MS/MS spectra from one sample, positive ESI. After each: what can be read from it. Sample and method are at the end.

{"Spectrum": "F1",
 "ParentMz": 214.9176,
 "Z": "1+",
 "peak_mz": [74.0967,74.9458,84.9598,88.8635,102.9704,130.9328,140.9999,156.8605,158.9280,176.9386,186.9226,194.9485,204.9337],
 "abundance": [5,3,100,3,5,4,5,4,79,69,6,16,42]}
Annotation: Likely inorganic or metal-containing ion. Retention 0.2 min.

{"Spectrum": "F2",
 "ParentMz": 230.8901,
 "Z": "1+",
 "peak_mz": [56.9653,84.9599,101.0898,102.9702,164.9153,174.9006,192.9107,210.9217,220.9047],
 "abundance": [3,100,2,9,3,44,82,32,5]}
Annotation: Likely inorganic or metal-containing ion. Retention 0.2 min.

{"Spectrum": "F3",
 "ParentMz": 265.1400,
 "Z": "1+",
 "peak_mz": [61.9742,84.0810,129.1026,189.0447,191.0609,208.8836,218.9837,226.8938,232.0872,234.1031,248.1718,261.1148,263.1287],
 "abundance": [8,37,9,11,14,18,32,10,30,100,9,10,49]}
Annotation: Low-mass fragments fit 129.1026 C6H13N2O+, 84.0810 C5H10N+. Commonly read as 84.0810 (lysine or pipecolate immonium), though other structures fit. Retention 0.2 min.

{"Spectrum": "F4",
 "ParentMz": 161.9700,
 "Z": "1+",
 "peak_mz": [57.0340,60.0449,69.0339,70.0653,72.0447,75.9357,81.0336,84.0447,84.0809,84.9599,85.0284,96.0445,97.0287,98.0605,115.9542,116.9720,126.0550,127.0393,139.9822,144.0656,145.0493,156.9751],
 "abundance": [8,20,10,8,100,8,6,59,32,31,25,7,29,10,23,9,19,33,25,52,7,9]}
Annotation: Likely inorganic or metal-containing ion. A better scan would help confirm this. Retention 0.2 min.

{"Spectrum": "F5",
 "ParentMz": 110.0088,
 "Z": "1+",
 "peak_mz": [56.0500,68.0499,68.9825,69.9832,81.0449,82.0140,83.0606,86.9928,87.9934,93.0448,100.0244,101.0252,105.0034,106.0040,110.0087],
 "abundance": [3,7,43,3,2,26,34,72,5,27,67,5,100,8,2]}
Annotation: Probably not a sample metabolite as such: magnesium adduct ion, MgC3H4NO2+. Retention 0.2 min.

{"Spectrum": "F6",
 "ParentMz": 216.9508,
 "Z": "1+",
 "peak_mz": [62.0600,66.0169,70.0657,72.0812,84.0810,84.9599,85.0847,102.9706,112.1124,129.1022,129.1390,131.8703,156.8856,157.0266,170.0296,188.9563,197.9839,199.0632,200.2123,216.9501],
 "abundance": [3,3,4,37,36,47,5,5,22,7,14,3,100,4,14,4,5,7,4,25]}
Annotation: Likely inorganic or metal-containing ion. A better scan would help confirm this. Retention 0.2 min.

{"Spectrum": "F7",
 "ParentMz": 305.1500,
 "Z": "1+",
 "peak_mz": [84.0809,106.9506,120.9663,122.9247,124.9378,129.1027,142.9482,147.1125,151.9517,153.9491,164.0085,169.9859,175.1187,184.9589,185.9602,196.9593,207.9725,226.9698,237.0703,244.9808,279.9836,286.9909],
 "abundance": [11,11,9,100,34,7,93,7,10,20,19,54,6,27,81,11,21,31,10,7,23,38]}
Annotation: Low-mass fragments fit 147.1125 C6H15N2O2+, 129.1027 C6H13N2O+, 84.0809 C5H10N+. Retention 0.2 min.

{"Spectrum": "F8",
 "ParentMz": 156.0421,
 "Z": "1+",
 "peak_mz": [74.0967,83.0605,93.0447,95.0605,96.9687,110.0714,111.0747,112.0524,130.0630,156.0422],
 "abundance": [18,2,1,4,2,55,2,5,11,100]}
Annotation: Likely inorganic or metal-containing ion. A better scan would help confirm this. Retention 0.2 min.

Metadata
Source: Mus musculus
Acquired on: Q Exactive
Preparation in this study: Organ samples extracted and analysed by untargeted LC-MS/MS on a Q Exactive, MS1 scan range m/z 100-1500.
Run details: material: thymus; sex: female
Study: ABX 3D Mouse Plates 22-28
